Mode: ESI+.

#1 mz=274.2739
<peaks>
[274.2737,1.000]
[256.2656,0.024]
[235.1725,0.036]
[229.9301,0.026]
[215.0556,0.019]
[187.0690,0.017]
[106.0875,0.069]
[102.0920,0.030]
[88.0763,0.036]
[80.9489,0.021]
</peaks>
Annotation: The ion is C16H36NO2+. It comes off at 5.1 min.

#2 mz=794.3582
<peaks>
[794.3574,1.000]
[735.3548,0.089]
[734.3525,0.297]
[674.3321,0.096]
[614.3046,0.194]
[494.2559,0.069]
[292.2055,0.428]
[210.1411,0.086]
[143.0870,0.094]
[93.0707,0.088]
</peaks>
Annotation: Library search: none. Formula: undetermined. It comes off at 5.0 min.

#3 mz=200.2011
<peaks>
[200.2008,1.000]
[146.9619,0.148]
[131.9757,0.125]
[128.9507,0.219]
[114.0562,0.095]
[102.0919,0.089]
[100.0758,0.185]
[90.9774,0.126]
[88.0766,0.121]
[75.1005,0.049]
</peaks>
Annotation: C12H26NO+; most likely C12H25NO as [M+H]+. No structure assigned. It comes off at 5.1 min.

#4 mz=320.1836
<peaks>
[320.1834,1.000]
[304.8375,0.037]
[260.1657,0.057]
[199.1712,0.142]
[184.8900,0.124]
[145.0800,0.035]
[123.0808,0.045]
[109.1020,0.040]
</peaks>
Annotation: Tentative composition C16H27NNaO4+. A better scan would help confirm this. It comes off at 5.0 min.

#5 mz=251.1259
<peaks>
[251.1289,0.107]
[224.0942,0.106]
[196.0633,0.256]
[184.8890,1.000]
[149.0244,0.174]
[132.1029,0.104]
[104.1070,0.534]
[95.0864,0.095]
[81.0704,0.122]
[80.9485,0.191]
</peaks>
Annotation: The ion is C12H20NaO4+. This ion alone may not settle the call. Much of the strong signal is not assigned to this ion. It comes off at 5.1 min.

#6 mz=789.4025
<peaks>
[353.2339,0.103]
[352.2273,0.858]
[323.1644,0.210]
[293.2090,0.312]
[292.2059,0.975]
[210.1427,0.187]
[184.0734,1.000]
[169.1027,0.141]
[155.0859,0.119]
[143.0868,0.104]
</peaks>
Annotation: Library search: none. Formula: undetermined. It comes off at 5.0 min.

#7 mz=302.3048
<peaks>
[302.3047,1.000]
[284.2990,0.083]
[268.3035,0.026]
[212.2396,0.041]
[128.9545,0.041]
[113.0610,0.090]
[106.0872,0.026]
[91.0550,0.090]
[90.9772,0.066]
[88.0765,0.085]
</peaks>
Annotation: The ion is C18H40NO2+. A better scan would help confirm this. It comes off at 5.1 min.

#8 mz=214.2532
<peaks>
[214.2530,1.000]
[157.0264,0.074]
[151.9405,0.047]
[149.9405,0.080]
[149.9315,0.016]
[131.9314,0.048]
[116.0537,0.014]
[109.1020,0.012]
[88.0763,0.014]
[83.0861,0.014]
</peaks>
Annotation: The ion is C14H32N+. A better scan would help confirm this. It comes off at 5.0 min.

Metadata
Organism: Zea mays
Instrument: Q-Exactive
Preparation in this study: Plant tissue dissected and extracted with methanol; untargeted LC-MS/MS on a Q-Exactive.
Treatment: untreated control
Extract: methanol
Material: corn plant tissue
Data set: Corn-Bacillus Interaction V
Repository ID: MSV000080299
